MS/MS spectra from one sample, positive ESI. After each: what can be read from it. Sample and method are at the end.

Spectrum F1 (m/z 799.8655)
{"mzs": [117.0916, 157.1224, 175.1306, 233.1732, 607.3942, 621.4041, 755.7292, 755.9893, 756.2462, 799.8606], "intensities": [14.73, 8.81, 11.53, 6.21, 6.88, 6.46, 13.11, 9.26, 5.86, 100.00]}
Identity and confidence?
Low-mass fragments fit 117.0916 C6H13O2+. Elutes at 665 s.

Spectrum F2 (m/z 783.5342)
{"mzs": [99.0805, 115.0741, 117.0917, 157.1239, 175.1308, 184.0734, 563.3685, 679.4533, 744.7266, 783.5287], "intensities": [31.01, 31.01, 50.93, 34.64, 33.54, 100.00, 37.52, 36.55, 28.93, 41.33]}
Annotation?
Low-mass fragments fit 157.1239 C9H17O2+, 117.0917 C6H13O2+. Elutes at 668 s.

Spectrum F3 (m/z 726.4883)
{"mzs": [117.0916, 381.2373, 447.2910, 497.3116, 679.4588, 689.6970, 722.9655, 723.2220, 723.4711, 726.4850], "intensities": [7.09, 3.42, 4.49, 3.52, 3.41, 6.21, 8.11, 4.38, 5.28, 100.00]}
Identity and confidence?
Not annotated. Elutes at 675 s.

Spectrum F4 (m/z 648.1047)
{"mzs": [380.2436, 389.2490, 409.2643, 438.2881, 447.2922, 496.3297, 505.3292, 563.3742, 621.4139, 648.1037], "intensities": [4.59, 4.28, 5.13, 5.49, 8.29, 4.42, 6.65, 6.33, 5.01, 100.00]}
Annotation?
Not annotated. Elutes at 679 s.

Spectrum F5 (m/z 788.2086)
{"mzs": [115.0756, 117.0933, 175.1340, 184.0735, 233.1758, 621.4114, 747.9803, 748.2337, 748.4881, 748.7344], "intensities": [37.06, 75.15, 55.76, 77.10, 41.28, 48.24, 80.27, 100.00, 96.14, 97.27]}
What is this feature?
Unknown. Elutes at 682 s.

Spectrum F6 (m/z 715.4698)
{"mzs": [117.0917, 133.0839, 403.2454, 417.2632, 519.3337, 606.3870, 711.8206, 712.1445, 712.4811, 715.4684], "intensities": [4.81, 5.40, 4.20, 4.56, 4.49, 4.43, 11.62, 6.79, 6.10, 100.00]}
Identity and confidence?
Low-mass fragments fit 117.0917 C6H13O2+. Elutes at 689 s.

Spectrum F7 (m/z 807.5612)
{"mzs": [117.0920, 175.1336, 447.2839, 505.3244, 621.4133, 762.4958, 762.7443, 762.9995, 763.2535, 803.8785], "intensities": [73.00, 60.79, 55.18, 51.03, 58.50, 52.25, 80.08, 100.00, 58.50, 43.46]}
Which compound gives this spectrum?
Low-mass fragments fit 117.0920 C6H13O2+. Elutes at 697 s.

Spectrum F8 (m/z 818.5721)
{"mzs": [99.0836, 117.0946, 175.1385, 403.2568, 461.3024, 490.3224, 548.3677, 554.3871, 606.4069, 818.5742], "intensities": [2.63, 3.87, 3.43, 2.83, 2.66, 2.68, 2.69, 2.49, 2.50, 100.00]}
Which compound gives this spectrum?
Ion formula probably C45H82NNaO8P+. This ion alone may not settle the call. Elutes at 738 s.
Assigned peaks: 461.3024: C22H47NaO6P+ | 548.3677: C32H53O5P+• | 818.5742: C45H82NNaO8P+ precursor

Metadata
Source given for the study: food metagenome
Mass spectrometer: maXis
Run details: material: Nutritional_drink_mix_or_meal_replacement_powder_NFS; extract: ethanol-water (19:1); food category: food_source_plant; method: C18 reverse phase UHPLC, ESI positive, Bruker maXis impact HD; setting: solid material, frozen
Title: GFOP - Food - Beverage - Data set 1
Repository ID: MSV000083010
